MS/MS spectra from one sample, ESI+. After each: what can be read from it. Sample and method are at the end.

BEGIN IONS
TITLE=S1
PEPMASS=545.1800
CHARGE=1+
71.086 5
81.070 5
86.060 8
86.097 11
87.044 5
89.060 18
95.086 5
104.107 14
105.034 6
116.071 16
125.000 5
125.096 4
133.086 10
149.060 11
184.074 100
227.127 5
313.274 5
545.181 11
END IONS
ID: Small ions: 116.071 C5H10NO2+, 104.107 C5H14NO+, 89.060 C4H9O2+, 86.097 C5H12N+, 86.060 C4H8NO+. Often a marker: 89.060 (polyethylene glycol unit); isomers are possible. No confident formula. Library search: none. Retention 4.0 min.

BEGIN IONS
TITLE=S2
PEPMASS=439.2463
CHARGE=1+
55.055 6 C4H7+
57.070 7 C4H9+
59.050 8 C3H7O+
71.086 7 C5H11+
85.101 6 C6H13+
89.060 14 C4H9O2+
133.086 9 C6H13O3+
149.060 8 C9H9O2+
152.995 14 C3H6O5P+
162.979 16 C4H4O5P+
180.990 100 C4H6O6P+
199.001 5 C4H8O7P+
235.037 14 C8H12O6P+
237.053 11 C8H14O6P+
311.125 7 C12H24O7P+
END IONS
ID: Likely formula C20H39O8P ([M+H]+, ion C20H40O8P+). Retention 4.0 min.
Structure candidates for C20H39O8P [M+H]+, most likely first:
- CCCCOC(=O)C(CC(=O)OCCCCO)P(=O)(OCCCC)OCCCC (in silico), p=0.12
- CCCCOC(=O)C(CC(=O)OCC(O)CC)P(=O)(OCCCC)OCCCC (in silico), p=0.03
- other, p=0.85

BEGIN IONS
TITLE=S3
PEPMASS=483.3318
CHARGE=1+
55.055 16 C4H7+
57.070 12 C4H9+
67.055 14 C5H7+
69.070 8 C5H9+
71.086 9 C5H11+
79.055 8 C6H7+
81.070 16 C6H9+
83.086 14 C6H11+
89.060 14
93.070 12 C7H9+
95.086 30 C7H11+
97.101 27 C7H13+
107.086 16 C8H11+
109.102 10 C8H13+
123.081 58 C8H11O+
125.096 40 C8H13O+
133.086 10
162.979 11
163.076 12 C10H11O2+
180.990 100
189.112 19 C9H17O4+
235.037 14
237.053 11
287.201 9
291.232 8 C19H31O2+
311.258 24 C19H35O3+
383.295 10 C26H39O2+
401.305 24 C26H41O3+ loss of CH6O4
411.290 14 C27H39O3+ loss of H8O4
419.317 13 C26H43O4+ loss of CH2O2 + H2O
429.301 57 C27H41O4+ loss of 3 H2O
430.304 18
447.310 87 C27H43O5+ loss of 2 H2O
448.313 29
465.322 69 C27H45O6+ loss of H2O
466.326 23
END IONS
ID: Composition C27H47O7+; not identified further. A better scan would help confirm this. Retention 4.0 min.

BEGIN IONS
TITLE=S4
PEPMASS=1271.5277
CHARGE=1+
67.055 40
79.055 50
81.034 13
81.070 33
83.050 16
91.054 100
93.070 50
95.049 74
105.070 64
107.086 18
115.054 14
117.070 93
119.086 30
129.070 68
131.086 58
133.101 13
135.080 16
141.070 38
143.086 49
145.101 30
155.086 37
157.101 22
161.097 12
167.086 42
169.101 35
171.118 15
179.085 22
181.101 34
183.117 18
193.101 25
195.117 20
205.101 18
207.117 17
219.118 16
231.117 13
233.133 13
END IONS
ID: Small ions: 169.101 C13H13+, 157.101 C12H13+, 155.086 C12H11+, 145.101 C11H13+, 143.086 C11H11+, 141.070 C11H9+, 133.101 C10H13+, 131.086 C10H11+, 129.070 C10H9+, 119.086 C9H11+, 117.070 C9H9+, 115.054 C9H7+, 107.086 C8H11+, 105.070 C8H9+, 95.049 C6H7O+, 93.070 C7H9+, 91.054 C7H7+, 83.050 C5H7O+, 81.070 C6H9+, 81.034 C5H5O+, 79.055 C6H7+, 67.055 C5H7+. Often a marker: 91.054 (benzyl or tropylium); isomers are possible. No confident formula. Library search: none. Retention 4.0 min.

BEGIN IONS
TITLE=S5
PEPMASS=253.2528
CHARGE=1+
55.055 24 C4H7+
57.070 68 C4H9+
67.055 25 C5H7+
69.070 48 C5H9+
71.086 74 C5H11+
79.055 14 C6H7+
81.070 76 C6H9+
83.086 38 C6H11+
85.101 21 C6H13+
87.044 100
93.070 14 C7H9+
95.086 71 C7H11+
97.101 22 C7H13+
99.080 22 C6H11O+
104.107 32
105.034 13
105.070 7
107.086 17 C8H11+
109.101 46 C8H13+
111.117 14 C8H15+
119.086 16
121.102 8 C9H13+
122.984 16
123.117 24 C9H15+
131.070 16
133.101 22
137.096 17
140.995 92
141.128 21 C9H17O+
147.117 18
151.112 7
155.143 15 C10H19O+ loss of C7H14
211.170 14
217.196 37
235.206 21
253.253 20 precursor
END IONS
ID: Composition C17H33O+; not identified further. Retention 4.0 min.

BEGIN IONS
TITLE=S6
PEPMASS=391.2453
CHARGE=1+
57.070 5 C4H9+
71.086 6 C5H11+
105.034 37 C7H5O+
149.024 34 C8H5O3+
149.060 74 C9H9O2+
150.063 9
163.076 19 C10H11O2+
165.055 4 C9H9O3+
167.034 5 C8H7O4+
195.065 14 C10H11O4+
391.246 100 precursor
END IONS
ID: Likely formula C21H36O5 ([M+Na]+, ion C21H36NaO5+). A better scan would help confirm this. Retention 4.0 min.

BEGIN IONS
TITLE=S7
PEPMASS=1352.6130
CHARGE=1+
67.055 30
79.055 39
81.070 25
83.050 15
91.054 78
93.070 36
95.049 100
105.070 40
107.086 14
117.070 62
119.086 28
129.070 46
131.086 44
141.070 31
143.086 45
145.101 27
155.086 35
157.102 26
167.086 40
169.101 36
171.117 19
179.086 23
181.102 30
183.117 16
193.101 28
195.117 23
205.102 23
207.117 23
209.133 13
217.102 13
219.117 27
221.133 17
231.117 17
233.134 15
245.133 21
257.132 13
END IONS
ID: Small ions: 171.117 C13H15+, 169.101 C13H13+, 157.102 C12H13+, 155.086 C12H11+, 145.101 C11H13+, 143.086 C11H11+, 141.070 C11H9+, 131.086 C10H11+, 129.070 C10H9+, 119.086 C9H11+, 117.070 C9H9+, 107.086 C8H11+, 105.070 C8H9+, 95.049 C6H7O+, 93.070 C7H9+, 91.054 C7H7+, 83.050 C5H7O+, 81.070 C6H9+, 79.055 C6H7+, 67.055 C5H7+. Often a marker: 91.054 (benzyl or tropylium); isomers are possible. No confident formula. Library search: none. Retention 4.0 min.

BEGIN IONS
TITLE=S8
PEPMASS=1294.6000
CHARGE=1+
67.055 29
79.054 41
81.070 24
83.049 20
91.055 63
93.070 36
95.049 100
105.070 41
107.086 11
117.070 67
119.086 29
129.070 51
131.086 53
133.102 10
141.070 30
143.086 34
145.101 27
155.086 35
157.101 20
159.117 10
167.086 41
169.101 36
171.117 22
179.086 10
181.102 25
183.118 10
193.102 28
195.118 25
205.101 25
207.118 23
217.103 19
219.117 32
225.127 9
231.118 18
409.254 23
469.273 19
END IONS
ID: Small ions: 171.117 C13H15+, 169.101 C13H13+, 159.117 C12H15+, 157.101 C12H13+, 155.086 C12H11+, 145.101 C11H13+, 143.086 C11H11+, 141.070 C11H9+, 133.102 C10H13+, 131.086 C10H11+, 129.070 C10H9+, 119.086 C9H11+, 117.070 C9H9+, 107.086 C8H11+, 105.070 C8H9+, 93.070 C7H9+, 91.055 C7H7+, 81.070 C6H9+, 79.054 C6H7+, 67.055 C5H7+. Often a marker: 91.055 (benzyl or tropylium); isomers are possible. No confident formula. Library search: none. Retention 4.0 min.

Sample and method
Organism or sample type: Homo sapiens
MS platform: Q Exactive
This injection: extract: ethanol-water (9:1); material: feces; method: C18 reverse phase, positive ESI, Q Exactive; time: day 4
